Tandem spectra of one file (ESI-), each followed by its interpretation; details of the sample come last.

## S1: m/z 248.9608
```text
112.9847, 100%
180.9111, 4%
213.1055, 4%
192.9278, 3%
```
Likely inorganic or metal-containing ion. This scan alone may not settle the call. Observed at 423 s.

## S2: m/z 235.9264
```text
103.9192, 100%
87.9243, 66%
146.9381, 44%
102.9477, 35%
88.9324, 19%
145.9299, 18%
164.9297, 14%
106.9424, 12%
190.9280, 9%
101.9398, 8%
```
Likely inorganic or metal-containing ion. Observed at 429 s.

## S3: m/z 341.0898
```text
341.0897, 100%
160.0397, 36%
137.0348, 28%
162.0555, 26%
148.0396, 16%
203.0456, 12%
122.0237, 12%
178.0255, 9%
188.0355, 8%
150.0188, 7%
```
Tentative composition C16H13N4O5-. Observed at 431 s.
Peak assignments: 122.0237 = C6H4NO2-; 137.0348 = C6H5N2O2-; 148.0396 = C8H6NO2-; 150.0188 = C7H4NO3-; 160.0397 = C9H6NO2-; 162.0555 = C9H8NO2-; 178.0255 = C7H4N3O3-; 188.0355 = C10H6NO3-; 203.0456 = C10H7N2O3-; 341.0897 = C16H13N4O5- (precursor)

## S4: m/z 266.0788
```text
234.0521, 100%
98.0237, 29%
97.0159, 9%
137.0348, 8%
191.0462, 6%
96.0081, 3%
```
Neutral losses: CH4O to 234.0521. Observed at 437 s.

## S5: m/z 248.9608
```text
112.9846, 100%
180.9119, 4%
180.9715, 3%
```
Likely salt cluster ion: C4H4O8Na3-. This scan alone may not settle the call. Observed at 444 s.

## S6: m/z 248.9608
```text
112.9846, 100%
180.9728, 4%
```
Likely salt cluster ion: C4H4O8Na3-. This scan alone may not settle the call. Observed at 455 s.

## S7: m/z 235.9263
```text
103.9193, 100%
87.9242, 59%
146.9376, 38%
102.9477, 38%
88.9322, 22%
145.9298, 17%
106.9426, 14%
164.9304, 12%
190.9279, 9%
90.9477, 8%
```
Likely inorganic or metal-containing ion. Observed at 460 s.

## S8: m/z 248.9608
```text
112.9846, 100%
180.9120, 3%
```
Likely inorganic or metal-containing ion. Observed at 475 s.

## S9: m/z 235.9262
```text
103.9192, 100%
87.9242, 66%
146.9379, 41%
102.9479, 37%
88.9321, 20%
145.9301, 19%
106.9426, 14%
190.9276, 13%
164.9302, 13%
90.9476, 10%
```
Likely inorganic or metal-containing ion. Observed at 481 s.

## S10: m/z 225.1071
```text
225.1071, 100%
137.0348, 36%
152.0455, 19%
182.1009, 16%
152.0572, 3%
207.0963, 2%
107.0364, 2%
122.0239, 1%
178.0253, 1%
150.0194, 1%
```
Neutral losses: HNCO to 182.1009. Observed at 491 s.

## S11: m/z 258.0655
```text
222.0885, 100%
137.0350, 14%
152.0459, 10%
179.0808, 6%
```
Ion C10H13ClN3O3-, likely [M+Cl]- of C10H13N3O3; structure open. This ion alone may not settle the call. Observed at 492 s.
Peak assignments: 137.0350 = C6H5N2O2-; 152.0459 = C6H6N3O2-; 222.0885 = C10H12N3O3- (loss of HCl)

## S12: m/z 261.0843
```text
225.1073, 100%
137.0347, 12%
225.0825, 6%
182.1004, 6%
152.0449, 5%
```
Candidate ion formulas, none certain: C16H15ClF-, score 0.08. Neutral losses: HCl to 225.1073. Observed at 492 s.

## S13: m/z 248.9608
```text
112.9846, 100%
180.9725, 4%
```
Likely salt cluster ion: C4H4O8Na3-. This scan alone may not settle the call. Observed at 496 s.

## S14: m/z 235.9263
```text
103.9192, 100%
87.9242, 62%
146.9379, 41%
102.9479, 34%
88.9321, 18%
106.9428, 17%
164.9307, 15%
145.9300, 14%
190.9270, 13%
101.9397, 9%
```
Likely inorganic or metal-containing ion. Observed at 502 s.

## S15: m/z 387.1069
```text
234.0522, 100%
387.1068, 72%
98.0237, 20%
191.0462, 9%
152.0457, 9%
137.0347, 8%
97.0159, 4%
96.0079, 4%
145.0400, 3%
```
Candidate ion formulas, none certain: C14H20N4O7P-, score 0.50. Observed at 517 s.

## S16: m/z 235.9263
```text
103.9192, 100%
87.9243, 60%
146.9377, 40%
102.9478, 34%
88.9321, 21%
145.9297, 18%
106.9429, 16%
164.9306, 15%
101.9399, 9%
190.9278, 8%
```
Likely inorganic or metal-containing ion. Observed at 522 s.

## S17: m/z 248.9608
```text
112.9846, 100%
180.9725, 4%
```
Likely salt cluster ion: C4H4O8Na3-. This scan alone may not settle the call. Observed at 527 s.

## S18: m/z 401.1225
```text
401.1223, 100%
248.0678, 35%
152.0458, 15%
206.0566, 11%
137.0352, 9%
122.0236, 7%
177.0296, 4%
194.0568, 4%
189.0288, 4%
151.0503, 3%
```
Tentative composition C17H17N6O6-. Observed at 537 s.
Peak assignments: 122.0236 = C6H4NO2-; 137.0352 = C6H5N2O2-; 151.0503 = C7H7N2O2-; 152.0458 = C6H6N3O2-; 177.0296 = C8H5N2O3-; 194.0568 = C8H8N3O3-; 206.0566 = C9H8N3O3-; 248.0678 = C13H12O5-•; 401.1223 = C17H17N6O6- (precursor)

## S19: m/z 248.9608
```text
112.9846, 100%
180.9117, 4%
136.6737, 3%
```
Likely salt cluster ion: C4H4O8Na3-. This scan alone may not settle the call. Observed at 537 s.

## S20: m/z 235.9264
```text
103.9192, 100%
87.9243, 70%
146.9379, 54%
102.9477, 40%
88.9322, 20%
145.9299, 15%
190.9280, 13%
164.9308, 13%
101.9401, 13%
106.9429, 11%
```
Likely inorganic or metal-containing ion. Observed at 543 s.

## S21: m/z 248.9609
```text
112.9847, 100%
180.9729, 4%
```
Likely inorganic or metal-containing ion. Observed at 548 s.

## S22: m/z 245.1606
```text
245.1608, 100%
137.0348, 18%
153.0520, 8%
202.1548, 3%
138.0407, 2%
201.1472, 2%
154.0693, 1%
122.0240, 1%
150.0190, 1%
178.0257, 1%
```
Neutral losses: HNCO to 202.1548. Observed at 557 s.

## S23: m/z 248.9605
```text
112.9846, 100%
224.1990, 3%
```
Likely inorganic or metal-containing ion. This scan alone may not settle the call. Observed at 558 s.

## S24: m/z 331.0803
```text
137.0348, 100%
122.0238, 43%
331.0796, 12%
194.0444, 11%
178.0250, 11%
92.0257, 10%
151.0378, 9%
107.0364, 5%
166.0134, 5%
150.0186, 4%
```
[M-H]- of C13H12N6O5, probably 1,3-bis(4-nitroanilino)urea, O=C(NNc1ccc([N+](=O)[O-])cc1)NNc1ccc([N+](=O)[O-])cc1. Observed at 564 s.
Peak assignments: 92.0257 = C4H2N3-; 107.0364 = C4H3N4-; 122.0238 = C6H4NO2- from *c1ccc([N+](=O)[O-])cc1; 137.0348 = C6H5N2O2- from *Nc1ccc([N+](=O)[O-])cc1; 150.0186 = C7H4NO3-; 166.0134 = C7H4NO4-; 178.0250 = C7H4N3O3- from *C(=O)NNc1ccc([N+](=O)[O-])cc1; 194.0444 = C9H8NO4-; 331.0796 = C13H11N6O5- (precursor)
Candidates for C13H12N6O5 [M-H]-, with the chance of each: 1,3-bis(4-nitroanilino)urea, O=C(NNc1ccc([N+](=O)[O-])cc1)NNc1ccc([N+](=O)[O-])cc1, p=0.72; none of these, p=0.28

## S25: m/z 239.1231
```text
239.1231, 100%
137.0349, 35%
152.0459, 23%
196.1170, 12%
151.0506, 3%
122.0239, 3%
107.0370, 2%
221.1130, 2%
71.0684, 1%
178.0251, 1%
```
Neutral losses: HNCO to 196.1170. Observed at 568 s.

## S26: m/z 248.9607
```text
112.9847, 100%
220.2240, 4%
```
Likely inorganic or metal-containing ion. This scan alone may not settle the call. Observed at 568 s.

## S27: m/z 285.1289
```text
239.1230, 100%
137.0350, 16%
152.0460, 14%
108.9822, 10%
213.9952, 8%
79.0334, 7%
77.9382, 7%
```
Neutral losses: CH2O2 to 239.1230. Observed at 570 s.

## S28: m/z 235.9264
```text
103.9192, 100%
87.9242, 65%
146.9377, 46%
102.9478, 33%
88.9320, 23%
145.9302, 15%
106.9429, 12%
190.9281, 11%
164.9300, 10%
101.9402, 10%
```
Likely inorganic or metal-containing ion. Observed at 578 s.

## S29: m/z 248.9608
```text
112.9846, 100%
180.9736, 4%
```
Likely salt cluster ion: C4H4O8Na3-. This scan alone may not settle the call. Observed at 579 s.

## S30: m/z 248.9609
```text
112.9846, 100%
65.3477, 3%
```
Likely salt cluster ion: C4H4O8Na3-. This scan alone may not settle the call. Observed at 589 s.

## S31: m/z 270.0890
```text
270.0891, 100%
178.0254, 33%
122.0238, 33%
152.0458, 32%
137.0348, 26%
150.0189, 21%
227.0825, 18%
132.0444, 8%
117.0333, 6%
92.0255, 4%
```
Neutral losses: HNCO to 227.0825. Observed at 591 s.

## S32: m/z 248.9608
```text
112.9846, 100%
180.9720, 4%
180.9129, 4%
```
Likely inorganic or metal-containing ion. This scan alone may not settle the call. Observed at 610 s.

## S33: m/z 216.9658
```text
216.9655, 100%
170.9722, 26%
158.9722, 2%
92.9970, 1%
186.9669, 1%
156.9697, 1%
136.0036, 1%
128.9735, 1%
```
Ion C6H2ClN2O5-, likely [M-H]- of C6H3ClN2O5; structure open. Observed at 616 s.

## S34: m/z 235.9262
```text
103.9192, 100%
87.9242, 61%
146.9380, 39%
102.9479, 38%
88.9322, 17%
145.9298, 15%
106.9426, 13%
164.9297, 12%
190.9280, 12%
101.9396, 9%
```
Likely inorganic or metal-containing ion. Observed at 619 s.

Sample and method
Organism or sample type: Homo sapiens
MS platform: Thermo Q Exactive HF hybrid Orbitrap
Preparation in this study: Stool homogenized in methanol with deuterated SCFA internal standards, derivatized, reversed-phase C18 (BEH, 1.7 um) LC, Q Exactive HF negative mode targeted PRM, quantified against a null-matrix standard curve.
Study design: Targeted LC-MS/MS of short chain fatty acids in stool from children at high risk of peanut allergy. Stool was sampled in infancy and again in mid-childhood, and children were grouped by whether they developed peanut allergy by mid-childhood.
Material: stool
Clinical group: no peanut allergy
Time: mid-childhood
Method: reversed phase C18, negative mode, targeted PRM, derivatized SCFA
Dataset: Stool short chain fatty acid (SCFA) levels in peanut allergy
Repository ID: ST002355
